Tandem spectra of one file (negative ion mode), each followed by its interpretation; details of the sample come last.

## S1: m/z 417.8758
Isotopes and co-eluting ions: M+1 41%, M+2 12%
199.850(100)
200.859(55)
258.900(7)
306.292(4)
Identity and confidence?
Reads as inorganic or metal-containing ion. Retention 201 s. Collision energy 21.5.

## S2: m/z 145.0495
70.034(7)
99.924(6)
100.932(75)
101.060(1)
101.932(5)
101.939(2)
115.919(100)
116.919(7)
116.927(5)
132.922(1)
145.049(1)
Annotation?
Reads as inorganic or metal-containing ion. The spectrum may be mixed. Retention 201 s. Collision energy 21.5.

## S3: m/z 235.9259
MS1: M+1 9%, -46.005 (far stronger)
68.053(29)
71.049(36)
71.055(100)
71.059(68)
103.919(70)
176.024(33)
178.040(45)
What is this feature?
Reads as inorganic or metal-containing ion. A better scan would help confirm this. Retention 201 s. Collision energy 21.5.

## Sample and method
Species: Solanum lycopersicum
Acquired on: Thermo Q Exactive Plus Orbitrap
Sample: material: roots; strain: Moneymaker; treatment: control (no waterlogging); method: C30 reversed phase, negative mode; extract: isopropanol/chloroform/methanol lipid extraction; chromatography: Reversed phase; Thermo Accucore C30 (150 x 2.1mm,2.6um)
Dataset: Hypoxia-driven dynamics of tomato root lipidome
